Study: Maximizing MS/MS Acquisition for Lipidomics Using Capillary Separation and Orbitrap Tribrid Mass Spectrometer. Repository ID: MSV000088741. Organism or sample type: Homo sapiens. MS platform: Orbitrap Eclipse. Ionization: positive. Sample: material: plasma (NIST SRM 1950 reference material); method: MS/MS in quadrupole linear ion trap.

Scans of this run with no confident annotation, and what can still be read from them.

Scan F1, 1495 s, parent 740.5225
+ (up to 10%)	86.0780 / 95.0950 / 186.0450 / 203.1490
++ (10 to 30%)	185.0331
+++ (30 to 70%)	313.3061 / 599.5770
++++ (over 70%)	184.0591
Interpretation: Ion formula probably C41H75NO8P+. This scan alone may not settle the call.

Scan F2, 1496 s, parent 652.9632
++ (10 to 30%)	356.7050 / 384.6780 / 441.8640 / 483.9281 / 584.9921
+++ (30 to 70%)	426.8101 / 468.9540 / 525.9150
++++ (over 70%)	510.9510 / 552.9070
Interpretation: Reads as inorganic or metal-containing ion. Confidence 0.65.

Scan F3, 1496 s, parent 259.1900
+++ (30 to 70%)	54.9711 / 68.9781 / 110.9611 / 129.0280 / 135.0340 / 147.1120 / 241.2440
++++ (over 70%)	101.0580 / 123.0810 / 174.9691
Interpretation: No formula scored well. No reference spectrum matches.

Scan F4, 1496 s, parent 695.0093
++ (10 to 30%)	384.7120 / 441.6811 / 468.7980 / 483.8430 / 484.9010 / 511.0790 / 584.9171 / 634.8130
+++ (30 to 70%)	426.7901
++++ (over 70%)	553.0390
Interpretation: Reads as inorganic or metal-containing ion. Confidence 0.65.

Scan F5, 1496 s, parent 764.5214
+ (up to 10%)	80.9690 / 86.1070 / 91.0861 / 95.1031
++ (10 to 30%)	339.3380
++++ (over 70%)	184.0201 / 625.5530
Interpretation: The ion is C43H75NO8P+. This scan alone may not settle the call.

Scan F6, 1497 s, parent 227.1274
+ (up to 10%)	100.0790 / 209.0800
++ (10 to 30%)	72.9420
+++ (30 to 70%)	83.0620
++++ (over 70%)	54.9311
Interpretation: Ion formula probably C12H19O4+. This scan alone may not settle the call. Some main peaks are unassigned, so the spectrum may be mixed.

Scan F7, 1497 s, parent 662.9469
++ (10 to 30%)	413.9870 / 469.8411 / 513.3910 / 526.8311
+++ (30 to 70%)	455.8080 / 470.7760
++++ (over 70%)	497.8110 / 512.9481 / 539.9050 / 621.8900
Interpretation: Reads as inorganic or metal-containing ion. Confidence 0.65.

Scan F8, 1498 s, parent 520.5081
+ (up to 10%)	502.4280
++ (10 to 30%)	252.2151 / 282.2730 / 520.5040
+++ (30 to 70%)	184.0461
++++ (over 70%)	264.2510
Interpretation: Ion formula probably C34H66NO2+. This scan alone may not settle the call. Some main peaks are unassigned, so the spectrum may be mixed.

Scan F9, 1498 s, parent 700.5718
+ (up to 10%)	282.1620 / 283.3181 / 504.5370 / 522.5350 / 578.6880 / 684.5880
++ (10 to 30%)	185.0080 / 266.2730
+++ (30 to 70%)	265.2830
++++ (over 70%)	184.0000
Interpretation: Ion formula probably C40H78NO8+. Confidence 0.57.
Peak assignments: 185.0080 C7H5O6+ | 184.0000 C7H4O6+•

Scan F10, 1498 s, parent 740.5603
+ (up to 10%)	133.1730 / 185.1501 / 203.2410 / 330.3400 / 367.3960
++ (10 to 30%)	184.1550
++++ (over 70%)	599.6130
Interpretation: Ion formula probably C42H79NO7P+. This scan alone may not settle the call. Some main peaks are unassigned, so the spectrum may be mixed.

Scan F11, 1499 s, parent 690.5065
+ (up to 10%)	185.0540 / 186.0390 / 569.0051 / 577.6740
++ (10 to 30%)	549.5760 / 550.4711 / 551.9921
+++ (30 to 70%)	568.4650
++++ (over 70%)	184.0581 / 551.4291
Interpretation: Ion formula probably C37H73NO8P+.

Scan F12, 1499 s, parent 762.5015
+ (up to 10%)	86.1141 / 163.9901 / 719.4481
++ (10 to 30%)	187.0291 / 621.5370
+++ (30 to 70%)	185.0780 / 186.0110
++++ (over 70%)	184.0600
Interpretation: Ion formula probably C41H74NNaO8P+.
Peak assignments: 621.5370 C39H74O3P+ | 185.0780 C7H14NaO4+ | 184.0600 C8H10NO4+

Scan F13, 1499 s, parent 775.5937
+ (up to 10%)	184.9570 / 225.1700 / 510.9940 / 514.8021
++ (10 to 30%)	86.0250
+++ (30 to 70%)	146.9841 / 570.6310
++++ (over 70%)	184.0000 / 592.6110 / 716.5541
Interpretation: Ion formula probably C42H84N2O8P+. This scan alone may not settle the call. Confidence 0.69.
Peak assignments: 716.5541 C40H79NO7P+ (C2H5NO lost) | 184.0000 C3H7NO6P+ | 146.9841 C4H4O4P+

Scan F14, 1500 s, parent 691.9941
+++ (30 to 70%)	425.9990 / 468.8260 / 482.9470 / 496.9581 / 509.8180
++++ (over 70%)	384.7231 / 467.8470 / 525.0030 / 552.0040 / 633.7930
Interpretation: Reads as inorganic or metal-containing ion. Confidence 0.65.

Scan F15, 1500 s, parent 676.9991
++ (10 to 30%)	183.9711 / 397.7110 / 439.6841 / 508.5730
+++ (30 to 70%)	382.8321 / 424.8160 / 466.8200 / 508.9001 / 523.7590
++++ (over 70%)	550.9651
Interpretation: Reads as inorganic or metal-containing ion. Confidence 0.65.

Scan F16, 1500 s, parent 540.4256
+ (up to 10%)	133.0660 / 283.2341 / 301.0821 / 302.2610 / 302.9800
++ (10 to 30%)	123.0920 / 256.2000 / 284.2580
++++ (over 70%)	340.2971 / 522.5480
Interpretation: Ion formula probably C31H58NO6+. Confidence 0.58.
Peak assignments: 284.2580 C17H34NO2+

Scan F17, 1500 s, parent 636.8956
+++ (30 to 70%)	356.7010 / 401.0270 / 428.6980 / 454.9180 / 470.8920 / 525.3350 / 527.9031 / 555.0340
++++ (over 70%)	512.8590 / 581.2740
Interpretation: Reads as inorganic or metal-containing ion. Confidence 0.65.

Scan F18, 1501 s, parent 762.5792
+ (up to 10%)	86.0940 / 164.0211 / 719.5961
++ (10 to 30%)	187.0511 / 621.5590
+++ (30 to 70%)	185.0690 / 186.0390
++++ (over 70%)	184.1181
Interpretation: Ion formula probably C45H81NO6P+. This ion alone may not settle the call.

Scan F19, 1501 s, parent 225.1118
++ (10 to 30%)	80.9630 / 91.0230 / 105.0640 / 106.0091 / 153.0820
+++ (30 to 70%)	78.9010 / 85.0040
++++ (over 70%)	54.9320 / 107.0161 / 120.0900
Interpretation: Ion formula probably C12H17O4+. This scan alone may not settle the call. Some main peaks are unassigned, so the spectrum may be mixed.

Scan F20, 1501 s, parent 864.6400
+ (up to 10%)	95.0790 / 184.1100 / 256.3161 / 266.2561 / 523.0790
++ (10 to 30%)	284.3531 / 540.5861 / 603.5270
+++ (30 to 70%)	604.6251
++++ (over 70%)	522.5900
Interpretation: Ion formula probably C46H90NO13+. This scan alone may not settle the call.

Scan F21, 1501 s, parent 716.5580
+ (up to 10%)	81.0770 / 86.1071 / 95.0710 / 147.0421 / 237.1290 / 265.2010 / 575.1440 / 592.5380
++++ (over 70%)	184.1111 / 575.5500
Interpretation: A weak lead: PC O-32:2, C40H78NO7P, [M+H]+. Confidence 0.52.
Peak assignments: 575.5500 C35H76O3P+ | 184.1111 C13H14N+

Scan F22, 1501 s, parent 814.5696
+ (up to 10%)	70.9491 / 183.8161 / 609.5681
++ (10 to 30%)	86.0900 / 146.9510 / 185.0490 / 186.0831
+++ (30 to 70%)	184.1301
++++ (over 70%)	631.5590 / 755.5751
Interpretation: Ion formula probably C46H82NNaO7P+. This scan alone may not settle the call.

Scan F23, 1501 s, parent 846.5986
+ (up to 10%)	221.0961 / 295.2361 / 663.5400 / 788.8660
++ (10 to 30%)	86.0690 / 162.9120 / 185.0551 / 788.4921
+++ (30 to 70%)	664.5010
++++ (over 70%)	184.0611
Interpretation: Ion formula probably C49H85NO8P+. This scan alone may not settle the call.

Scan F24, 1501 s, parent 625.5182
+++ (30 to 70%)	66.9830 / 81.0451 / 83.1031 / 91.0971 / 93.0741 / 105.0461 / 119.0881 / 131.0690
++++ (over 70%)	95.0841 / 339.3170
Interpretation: Ion formula probably C39H70NaO4+. This ion alone may not settle the call. Some main peaks are unassigned, so the spectrum may be mixed.

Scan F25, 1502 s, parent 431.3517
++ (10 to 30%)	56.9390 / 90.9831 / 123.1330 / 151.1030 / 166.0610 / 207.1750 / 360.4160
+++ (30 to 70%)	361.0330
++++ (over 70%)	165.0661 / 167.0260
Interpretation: Ion formula probably C28H47O3+. This scan alone may not settle the call. Some main peaks are unassigned, so the spectrum may be mixed.

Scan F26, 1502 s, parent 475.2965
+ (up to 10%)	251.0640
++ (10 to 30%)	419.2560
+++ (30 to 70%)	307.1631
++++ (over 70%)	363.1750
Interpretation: The ion is C28H44O4P+. This scan alone may not settle the call.

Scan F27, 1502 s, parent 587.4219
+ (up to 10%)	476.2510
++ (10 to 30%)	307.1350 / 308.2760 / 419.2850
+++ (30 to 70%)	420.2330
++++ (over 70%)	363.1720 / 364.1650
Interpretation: The ion is C36H60O4P+. This scan alone may not settle the call. Some main peaks are unassigned, so the spectrum may be mixed.

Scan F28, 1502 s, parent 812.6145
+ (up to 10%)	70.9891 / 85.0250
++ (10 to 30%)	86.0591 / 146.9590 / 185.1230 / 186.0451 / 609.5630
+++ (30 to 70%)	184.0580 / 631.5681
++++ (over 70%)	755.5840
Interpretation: Ion formula probably C46H87NO8P+. This scan alone may not settle the call.

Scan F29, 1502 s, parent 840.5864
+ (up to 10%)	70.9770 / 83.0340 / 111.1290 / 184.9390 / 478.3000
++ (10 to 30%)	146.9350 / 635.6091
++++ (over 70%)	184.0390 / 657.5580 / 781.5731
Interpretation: Likely the lipid PC O-40:7 (C48H84NO7P, [M+Na]+). This scan alone may not settle the call. Confidence 0.74.
Peak assignments: 184.0390 C11H6NO2+

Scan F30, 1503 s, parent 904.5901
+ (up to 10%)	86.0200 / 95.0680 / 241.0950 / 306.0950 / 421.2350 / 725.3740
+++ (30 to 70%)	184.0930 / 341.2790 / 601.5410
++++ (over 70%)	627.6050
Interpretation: Ion formula probably C47H87NO13P+. This scan alone may not settle the call. Confidence 0.72.
Peak assignments: 627.6050 C43H79O2+ | 601.5410 C39H71NO3+• | 306.0950 C8H21NO9P+

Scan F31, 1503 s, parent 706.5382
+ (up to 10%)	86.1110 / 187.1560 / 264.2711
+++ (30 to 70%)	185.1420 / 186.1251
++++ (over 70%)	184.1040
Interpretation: The ion is C38H77NO8P+. This scan alone may not settle the call. Some main peaks are unassigned, so the spectrum may be mixed.

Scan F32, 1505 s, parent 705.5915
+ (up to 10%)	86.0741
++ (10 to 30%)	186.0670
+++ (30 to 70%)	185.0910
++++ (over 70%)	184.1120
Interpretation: A weak lead: PE-Cer 37:0;O2, C39H81N2O6P, [M+H]+. Confidence 0.55.
Peak assignments: 185.0910 C8H13N2O3+ | 184.1120 C13H14N+

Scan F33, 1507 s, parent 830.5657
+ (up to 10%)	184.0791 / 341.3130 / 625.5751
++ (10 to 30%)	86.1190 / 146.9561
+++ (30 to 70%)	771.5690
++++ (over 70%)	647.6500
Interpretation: Ion formula probably C46H82NNaO8P+. This scan alone may not settle the call. Some main peaks are unassigned, so the spectrum may be mixed.

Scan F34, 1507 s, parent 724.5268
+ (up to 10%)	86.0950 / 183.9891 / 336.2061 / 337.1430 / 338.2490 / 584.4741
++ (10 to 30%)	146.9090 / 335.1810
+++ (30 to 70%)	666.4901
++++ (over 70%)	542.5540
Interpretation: The ion is C41H75NO7P+. This scan alone may not settle the call.
